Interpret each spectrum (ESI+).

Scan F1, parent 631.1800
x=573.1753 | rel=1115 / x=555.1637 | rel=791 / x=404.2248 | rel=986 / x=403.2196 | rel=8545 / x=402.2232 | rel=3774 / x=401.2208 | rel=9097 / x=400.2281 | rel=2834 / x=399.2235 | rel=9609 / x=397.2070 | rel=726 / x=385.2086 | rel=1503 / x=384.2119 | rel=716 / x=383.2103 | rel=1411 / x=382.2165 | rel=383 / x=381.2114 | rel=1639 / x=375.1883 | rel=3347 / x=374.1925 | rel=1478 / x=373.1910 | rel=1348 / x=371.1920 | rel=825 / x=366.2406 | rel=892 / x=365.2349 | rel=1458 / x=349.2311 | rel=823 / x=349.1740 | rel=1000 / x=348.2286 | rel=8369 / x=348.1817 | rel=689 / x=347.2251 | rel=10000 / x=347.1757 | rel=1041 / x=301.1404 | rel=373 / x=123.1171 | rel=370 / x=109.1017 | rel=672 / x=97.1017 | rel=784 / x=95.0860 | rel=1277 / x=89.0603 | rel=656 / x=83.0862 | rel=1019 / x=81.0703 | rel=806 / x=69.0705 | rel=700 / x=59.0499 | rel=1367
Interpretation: Low-mass fragments fit 109.1017 C8H13+, 97.1017 C7H13+, 95.0860 C7H11+, 89.0603 C4H9O2+, 83.0862 C6H11+, 81.0703 C6H9+, 69.0705 C5H9+. No formula scored well. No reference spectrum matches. Retention time: 36.7 min.

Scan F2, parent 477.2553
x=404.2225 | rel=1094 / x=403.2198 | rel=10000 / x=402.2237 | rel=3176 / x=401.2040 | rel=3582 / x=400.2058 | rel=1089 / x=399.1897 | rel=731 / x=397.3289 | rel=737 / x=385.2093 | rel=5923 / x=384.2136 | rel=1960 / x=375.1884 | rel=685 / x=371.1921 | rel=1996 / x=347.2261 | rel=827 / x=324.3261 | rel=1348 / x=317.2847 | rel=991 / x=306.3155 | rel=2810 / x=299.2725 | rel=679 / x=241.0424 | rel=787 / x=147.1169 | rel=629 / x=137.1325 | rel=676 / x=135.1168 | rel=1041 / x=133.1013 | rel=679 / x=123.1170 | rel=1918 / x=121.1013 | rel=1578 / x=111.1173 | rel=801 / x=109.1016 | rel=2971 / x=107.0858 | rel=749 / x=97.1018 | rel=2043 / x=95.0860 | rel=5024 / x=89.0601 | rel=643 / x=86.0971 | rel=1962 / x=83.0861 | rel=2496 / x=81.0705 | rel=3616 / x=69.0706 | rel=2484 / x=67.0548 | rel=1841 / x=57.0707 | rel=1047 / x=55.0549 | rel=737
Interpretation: Neutral losses: C2H5NO2 to 402.2237. Low-mass fragments fit 147.1169 C11H15+, 137.1325 C10H17+, 135.1168 C10H15+, 133.1013 C10H13+, 123.1170 C9H15+, 121.1013 C9H13+, 111.1173 C8H15+, 109.1016 C8H13+, 107.0858 C8H11+, 97.1018 C7H13+, 95.0860 C7H11+, 89.0601 C4H9O2+, 86.0971 C5H12N+, 83.0861 C6H11+, 81.0705 C6H9+, 69.0706 C5H9+, 67.0548 C5H7+, 55.0549 C4H7+. Commonly read as 86.0971 (leucine or isoleucine immonium), though other structures fit. Tentative formulas, best first: C20H37N4O9+, score 0.15. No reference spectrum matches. Retention time: 36.7 min.

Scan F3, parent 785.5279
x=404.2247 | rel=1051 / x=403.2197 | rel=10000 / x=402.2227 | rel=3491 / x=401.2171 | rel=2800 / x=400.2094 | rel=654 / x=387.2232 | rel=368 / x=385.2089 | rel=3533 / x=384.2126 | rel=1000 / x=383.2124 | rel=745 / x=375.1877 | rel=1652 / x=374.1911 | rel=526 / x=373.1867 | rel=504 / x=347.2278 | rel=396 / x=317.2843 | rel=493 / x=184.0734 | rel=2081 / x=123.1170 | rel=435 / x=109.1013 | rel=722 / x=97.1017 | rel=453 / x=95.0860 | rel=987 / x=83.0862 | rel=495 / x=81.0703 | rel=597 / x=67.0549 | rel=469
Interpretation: Low-mass fragments fit 109.1013 C8H13+, 95.0860 C7H11+, 81.0703 C6H9+. No formula scored well. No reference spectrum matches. Retention time: 36.8 min.

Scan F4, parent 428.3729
x=393.3354 | rel=3240 / x=371.1421 | rel=1438 / x=359.0296 | rel=2417 / x=319.2990 | rel=3892 / x=313.0996 | rel=1228 / x=301.2883 | rel=3638 / x=221.1537 | rel=10000 | label=C14H21O2+ / x=203.1280 | rel=1584 | label=C10H19O4+ / x=184.0740 | rel=2009 / x=175.1485 | rel=3406 | label=C13H19+ / x=167.0553 | rel=1205 / x=161.1326 | rel=1952 | label=C12H17+ / x=149.1326 | rel=1549 | label=C11H17+ / x=137.1326 | rel=1178 | label=C10H17+ / x=135.1171 | rel=3083 | label=C10H15+ / x=133.1014 | rel=1571 | label=C10H13+ / x=123.1173 | rel=2524 | label=C9H15+ / x=121.1012 | rel=3755 | label=C9H13+ / x=119.0858 | rel=1301 | label=C9H11+ / x=111.1170 | rel=2188 | label=C8H15+ / x=109.1014 | rel=4534 | label=C8H13+ / x=107.0858 | rel=1879 | label=C8H11+ / x=98.9846 | rel=3411 / x=97.1016 | rel=3772 | label=C7H13+ / x=95.0859 | rel=6821 | label=C7H11+ / x=93.0702 | rel=1848 | label=C7H9+ / x=91.0578 | rel=1379 / x=86.0970 | rel=1598 / x=85.1016 | rel=1382 | label=C6H13+ / x=83.0860 | rel=4910 | label=C6H11+ / x=81.0705 | rel=6553 | label=C6H9+ / x=71.0864 | rel=2891 | label=C5H11+ / x=69.0706 | rel=4260 | label=C5H9+ / x=67.0548 | rel=2627 | label=C5H7+ / x=59.0501 | rel=2081 | label=C3H7O+ / x=57.0707 | rel=3113 | label=C4H9+
Interpretation: Likely formula C25H46O4 ([M+NH4]+, ion C25H50NO4+). Class: Glycerolipids. Retention time: 36.7 min.

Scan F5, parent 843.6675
x=768.7967 | rel=362 / x=767.4512 | rel=1225 / x=434.3334 | rel=1451 / x=433.3290 | rel=10000 | label=C25H46NaO4+ / x=348.2254 | rel=311 / x=347.2268 | rel=313 / x=184.0735 | rel=1189 | label=C9H12O4+•
Interpretation: A weak lead: MG 22:2, C25H46O4, [2M+Na]+. This ion alone may not settle the call. Retention time: 36.8 min.

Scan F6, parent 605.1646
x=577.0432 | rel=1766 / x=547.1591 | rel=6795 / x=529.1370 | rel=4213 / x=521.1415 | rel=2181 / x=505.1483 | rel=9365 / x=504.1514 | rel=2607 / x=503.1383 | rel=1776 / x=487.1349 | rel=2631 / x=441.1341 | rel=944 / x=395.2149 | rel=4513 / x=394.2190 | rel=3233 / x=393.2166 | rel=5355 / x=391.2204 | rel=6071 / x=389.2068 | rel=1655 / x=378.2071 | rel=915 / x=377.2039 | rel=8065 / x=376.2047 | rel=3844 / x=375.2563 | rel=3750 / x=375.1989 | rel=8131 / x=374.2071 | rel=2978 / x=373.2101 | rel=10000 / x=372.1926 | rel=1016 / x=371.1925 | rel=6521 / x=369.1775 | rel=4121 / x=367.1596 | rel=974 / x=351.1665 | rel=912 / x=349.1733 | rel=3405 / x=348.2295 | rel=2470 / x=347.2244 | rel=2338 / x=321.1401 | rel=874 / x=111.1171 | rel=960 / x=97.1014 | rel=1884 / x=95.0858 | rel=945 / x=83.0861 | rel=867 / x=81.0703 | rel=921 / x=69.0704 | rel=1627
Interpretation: Low-mass fragments fit 111.1171 C8H15+, 97.1014 C7H13+, 95.0858 C7H11+, 83.0861 C6H11+, 81.0703 C6H9+, 69.0704 C5H9+. No formula scored well. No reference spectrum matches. Retention time: 36.7 min.

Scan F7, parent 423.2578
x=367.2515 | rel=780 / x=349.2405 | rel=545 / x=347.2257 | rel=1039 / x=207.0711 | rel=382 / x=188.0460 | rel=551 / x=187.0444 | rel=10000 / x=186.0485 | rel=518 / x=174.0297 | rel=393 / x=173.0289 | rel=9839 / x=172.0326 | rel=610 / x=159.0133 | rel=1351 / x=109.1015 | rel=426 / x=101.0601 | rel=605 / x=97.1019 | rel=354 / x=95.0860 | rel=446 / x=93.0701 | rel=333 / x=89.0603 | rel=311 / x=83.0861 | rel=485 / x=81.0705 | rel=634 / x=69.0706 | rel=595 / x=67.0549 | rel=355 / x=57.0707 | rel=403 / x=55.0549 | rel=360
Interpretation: Low-mass fragments fit 101.0601 C5H9O2+, 81.0705 C6H9+, 69.0706 C5H9+. No formula scored well. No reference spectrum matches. Retention time: 36.8 min.

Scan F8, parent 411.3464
x=393.3361 | rel=3345 | label=C25H45O3+ (H2O lost) / x=319.2992 | rel=5000 / x=301.2889 | rel=5396 | label=C22H37+ / x=219.2108 | rel=1486 | label=C16H27+ / x=189.1642 | rel=1162 | label=C14H21+ / x=175.1481 | rel=2410 | label=C13H19+ / x=163.1483 | rel=958 | label=C12H19+ / x=161.1324 | rel=2954 | label=C12H17+ / x=151.1477 | rel=900 | label=C11H19+ / x=149.1326 | rel=1976 | label=C11H17+ / x=147.1169 | rel=2141 | label=C11H15+ / x=137.1325 | rel=1804 | label=C10H17+ / x=135.1169 | rel=3857 | label=C10H15+ / x=133.1012 | rel=2018 | label=C10H13+ / x=125.1326 | rel=893 | label=C9H17+ / x=123.1170 | rel=3892 | label=C9H15+ / x=121.1014 | rel=5347 | label=C9H13+ / x=119.0858 | rel=1230 | label=C9H11+ / x=111.1173 | rel=2578 | label=C8H15+ / x=111.0808 | rel=1033 | label=C7H11O+ / x=109.1015 | rel=5415 | label=C8H13+ / x=107.0859 | rel=2061 | label=C8H11+ / x=105.0701 | rel=1030 | label=C8H9+ / x=97.1016 | rel=5625 | label=C7H13+ / x=97.0651 | rel=1131 | label=C6H9O+ / x=95.0860 | rel=10000 | label=C7H11+ / x=93.0704 | rel=2004 | label=C7H9+ / x=85.1018 | rel=1019 | label=C6H13+ / x=83.0861 | rel=5503 | label=C6H11+ / x=81.0704 | rel=9214 | label=C6H9+ / x=79.0546 | rel=1022 | label=C6H7+ / x=71.0863 | rel=1541 | label=C5H11+ / x=69.0705 | rel=4897 | label=C5H9+ / x=67.0549 | rel=4407 | label=C5H7+ / x=57.0707 | rel=2198 | label=C4H9+ / x=55.0550 | rel=1212 | label=C4H7+
Interpretation: Likely formula C25H46O4 ([M+H]+, ion C25H47O4+). Class: Glycerolipids. Retention time: 36.7 min.

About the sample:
Organism or sample type: Bathymodiolus azoricus
MS platform: Q Exactive
Preparation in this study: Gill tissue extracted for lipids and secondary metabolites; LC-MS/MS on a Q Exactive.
Material: gill tissue
Dataset: Bathymodiolus comp
Repository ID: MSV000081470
